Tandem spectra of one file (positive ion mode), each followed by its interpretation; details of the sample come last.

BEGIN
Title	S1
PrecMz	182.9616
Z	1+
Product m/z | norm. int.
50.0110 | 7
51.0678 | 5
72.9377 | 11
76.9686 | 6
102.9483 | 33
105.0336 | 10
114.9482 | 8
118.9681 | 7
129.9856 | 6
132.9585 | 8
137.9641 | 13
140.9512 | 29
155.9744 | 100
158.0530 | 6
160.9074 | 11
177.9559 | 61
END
Likely inorganic or metal-containing ion. Estimated probability 0.65. It comes off at 7 s.

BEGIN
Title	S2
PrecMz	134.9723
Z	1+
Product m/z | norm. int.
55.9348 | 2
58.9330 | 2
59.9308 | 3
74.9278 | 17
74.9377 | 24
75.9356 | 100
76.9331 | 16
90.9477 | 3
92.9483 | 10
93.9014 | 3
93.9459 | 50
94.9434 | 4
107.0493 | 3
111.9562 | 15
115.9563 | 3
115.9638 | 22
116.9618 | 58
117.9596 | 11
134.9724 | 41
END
Likely inorganic or metal-containing ion. Estimated probability 0.80. It comes off at 15 s.

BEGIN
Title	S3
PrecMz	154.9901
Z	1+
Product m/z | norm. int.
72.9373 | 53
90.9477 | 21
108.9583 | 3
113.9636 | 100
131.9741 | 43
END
Likely inorganic or metal-containing ion. Estimated probability 0.80. It comes off at 29 s.

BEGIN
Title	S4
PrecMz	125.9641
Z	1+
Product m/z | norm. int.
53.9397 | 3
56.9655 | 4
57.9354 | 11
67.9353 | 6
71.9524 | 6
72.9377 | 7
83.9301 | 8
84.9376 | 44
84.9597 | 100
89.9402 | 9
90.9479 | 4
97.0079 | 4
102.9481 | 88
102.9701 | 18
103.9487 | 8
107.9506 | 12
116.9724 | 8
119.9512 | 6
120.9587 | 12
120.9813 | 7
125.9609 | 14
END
Likely inorganic or metal-containing ion. Estimated probability 0.80. It comes off at 9 s.

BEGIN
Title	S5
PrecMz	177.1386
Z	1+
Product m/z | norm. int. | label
64.7629 | 4 | 
81.6564 | 3 | 
125.8222 | 4 | 
134.0959 | 31 | C9H12N+ loss of C2H5N
177.1382 | 100 | C11H17N2+ precursor
END
Ion C11H17N2+, likely [M+H]+ of C11H16N2; structure open. A better scan would help confirm this. Estimated probability 0.81. It comes off at 4 s.

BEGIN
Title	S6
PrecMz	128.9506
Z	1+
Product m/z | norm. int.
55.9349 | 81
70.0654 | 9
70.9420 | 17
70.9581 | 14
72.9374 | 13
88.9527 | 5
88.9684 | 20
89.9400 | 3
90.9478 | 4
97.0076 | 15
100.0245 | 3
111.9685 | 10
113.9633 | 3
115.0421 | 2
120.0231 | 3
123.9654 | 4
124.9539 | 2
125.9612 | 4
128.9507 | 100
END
Likely inorganic or metal-containing ion. Estimated probability 0.80. It comes off at 21 s.

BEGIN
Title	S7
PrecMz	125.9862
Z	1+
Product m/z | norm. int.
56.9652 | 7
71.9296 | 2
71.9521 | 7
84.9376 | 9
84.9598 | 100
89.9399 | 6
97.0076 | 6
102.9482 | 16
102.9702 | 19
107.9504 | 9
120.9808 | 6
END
Likely inorganic or metal-containing ion. Estimated probability 0.80. It comes off at 11 s.

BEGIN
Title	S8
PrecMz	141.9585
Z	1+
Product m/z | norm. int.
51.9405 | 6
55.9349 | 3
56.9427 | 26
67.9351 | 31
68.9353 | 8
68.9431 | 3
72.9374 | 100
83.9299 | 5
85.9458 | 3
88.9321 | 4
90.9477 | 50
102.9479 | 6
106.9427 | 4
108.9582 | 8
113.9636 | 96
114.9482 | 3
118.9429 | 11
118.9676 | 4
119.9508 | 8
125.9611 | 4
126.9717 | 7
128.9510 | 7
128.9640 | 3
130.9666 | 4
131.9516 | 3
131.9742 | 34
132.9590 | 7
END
Likely inorganic or metal-containing ion. Estimated probability 0.80. It comes off at 4 s.

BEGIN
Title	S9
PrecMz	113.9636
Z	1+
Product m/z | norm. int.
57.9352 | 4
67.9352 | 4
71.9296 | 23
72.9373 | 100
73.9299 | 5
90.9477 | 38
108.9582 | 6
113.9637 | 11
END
Likely inorganic or metal-containing ion. Estimated probability 0.80. It comes off at 3 s.

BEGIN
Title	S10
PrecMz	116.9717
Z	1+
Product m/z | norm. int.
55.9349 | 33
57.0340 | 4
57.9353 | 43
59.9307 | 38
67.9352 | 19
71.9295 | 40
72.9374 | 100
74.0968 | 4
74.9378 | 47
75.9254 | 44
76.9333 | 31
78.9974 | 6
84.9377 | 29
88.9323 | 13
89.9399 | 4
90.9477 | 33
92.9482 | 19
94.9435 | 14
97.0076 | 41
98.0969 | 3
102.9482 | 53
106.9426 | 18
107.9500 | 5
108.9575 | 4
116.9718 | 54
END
Likely inorganic or metal-containing ion. Estimated probability 0.80. It comes off at 3 s.

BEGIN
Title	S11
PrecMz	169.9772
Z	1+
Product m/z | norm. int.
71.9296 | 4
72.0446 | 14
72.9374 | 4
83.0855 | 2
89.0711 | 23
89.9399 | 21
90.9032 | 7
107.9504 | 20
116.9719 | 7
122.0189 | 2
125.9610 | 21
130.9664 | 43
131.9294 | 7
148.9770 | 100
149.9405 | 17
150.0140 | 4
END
Likely inorganic or metal-containing ion. Estimated probability 0.80. It comes off at 23 s.

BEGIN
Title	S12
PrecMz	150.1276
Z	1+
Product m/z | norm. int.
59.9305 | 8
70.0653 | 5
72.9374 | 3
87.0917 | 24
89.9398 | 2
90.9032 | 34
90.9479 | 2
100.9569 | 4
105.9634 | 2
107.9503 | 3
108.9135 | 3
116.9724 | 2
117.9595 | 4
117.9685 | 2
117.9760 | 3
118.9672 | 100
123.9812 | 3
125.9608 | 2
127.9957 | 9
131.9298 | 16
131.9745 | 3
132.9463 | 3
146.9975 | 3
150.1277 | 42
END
Tentative composition C10H16N+. Some main peaks are unassigned, so the spectrum may be mixed. It comes off at 8 s.

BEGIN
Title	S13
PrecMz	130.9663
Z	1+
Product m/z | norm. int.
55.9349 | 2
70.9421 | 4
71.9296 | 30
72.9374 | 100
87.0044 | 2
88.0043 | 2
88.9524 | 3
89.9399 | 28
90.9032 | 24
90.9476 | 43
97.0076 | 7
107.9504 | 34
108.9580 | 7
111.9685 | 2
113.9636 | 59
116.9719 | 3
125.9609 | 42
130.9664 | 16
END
Likely inorganic or metal-containing ion. Estimated probability 0.80. It comes off at 8 s.

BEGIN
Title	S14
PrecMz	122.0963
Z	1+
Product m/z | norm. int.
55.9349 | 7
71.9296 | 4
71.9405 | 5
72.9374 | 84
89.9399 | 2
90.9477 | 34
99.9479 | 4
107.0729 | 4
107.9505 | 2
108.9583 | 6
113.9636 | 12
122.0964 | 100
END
Tentative composition C8H12N+. Some main peaks are unassigned, so the spectrum may be mixed. It comes off at 3 s.

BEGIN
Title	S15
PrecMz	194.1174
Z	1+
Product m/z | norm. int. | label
58.0656 | 19 | C3H8N+
104.0020 | 1 | 
107.0492 | 1 | 
135.0440 | 60 | C8H7O2+ loss of C3H9N
152.9637 | 1 | 
194.1174 | 100 | C11H16NO2+ precursor
END
[M]+ of C11H16NO2; a weak lead is (4-carboxyphenyl)methyl-trimethylazanium, C[N+](C)(C)Cc1ccc(C(=O)O)cc1 or something close to it. Estimated probability 0.52. It comes off at 9 s.
Possible structures for C11H16NO2 [M]+ (probability): 0.35 (4-carboxyphenyl)methyl-trimethylazanium, C[N+](C)(C)Cc1ccc(C(=O)O)cc1; 0.06 (3-carboxyphenyl)methyl-trimethylazanium, C[N+](C)(C)Cc1cccc(C(=O)O)c1; 0.59 other

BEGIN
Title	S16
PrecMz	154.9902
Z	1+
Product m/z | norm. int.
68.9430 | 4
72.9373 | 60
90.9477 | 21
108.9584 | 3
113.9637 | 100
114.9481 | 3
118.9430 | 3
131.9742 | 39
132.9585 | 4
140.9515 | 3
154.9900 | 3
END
Likely inorganic or metal-containing ion. Estimated probability 0.80. It comes off at 8 s.

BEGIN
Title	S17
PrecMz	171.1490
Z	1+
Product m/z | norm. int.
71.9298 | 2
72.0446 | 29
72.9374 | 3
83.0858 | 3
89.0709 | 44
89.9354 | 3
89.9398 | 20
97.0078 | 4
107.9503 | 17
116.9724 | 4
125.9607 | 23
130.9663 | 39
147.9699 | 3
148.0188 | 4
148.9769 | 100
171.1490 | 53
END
Tentative composition C9H19N2O+. Some main peaks are unassigned, so the spectrum may be mixed. It comes off at 28 s.

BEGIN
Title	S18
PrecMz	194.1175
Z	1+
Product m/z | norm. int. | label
58.0655 | 19 | C3H8N+
111.9685 | 2 | 
135.0439 | 68 | C8H7O2+ loss of C3H9N
162.8760 | 2 | 
194.1174 | 100 | C11H16NO2+ precursor
END
[M]+ of C11H16NO2; a weak lead is (4-carboxyphenyl)methyl-trimethylazanium, C[N+](C)(C)Cc1ccc(C(=O)O)cc1 or something close to it. Estimated probability 0.52. It comes off at 40 s.
Possible structures for C11H16NO2 [M]+ (probability): 0.35 (4-carboxyphenyl)methyl-trimethylazanium, C[N+](C)(C)Cc1ccc(C(=O)O)cc1; 0.06 (3-carboxyphenyl)methyl-trimethylazanium, C[N+](C)(C)Cc1cccc(C(=O)O)c1; 0.59 other

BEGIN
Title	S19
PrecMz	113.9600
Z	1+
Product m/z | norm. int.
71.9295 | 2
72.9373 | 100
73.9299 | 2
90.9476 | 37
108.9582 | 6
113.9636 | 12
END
Likely inorganic or metal-containing ion. Estimated probability 0.80. It comes off at 14 s.

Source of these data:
Mass spectrometer: Q Exactive
Study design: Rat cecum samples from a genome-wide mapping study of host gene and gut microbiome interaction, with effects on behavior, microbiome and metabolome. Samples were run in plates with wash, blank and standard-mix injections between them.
Run type: blank
Method: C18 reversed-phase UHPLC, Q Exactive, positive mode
Data set: SEED - Rat Cecum
Accession: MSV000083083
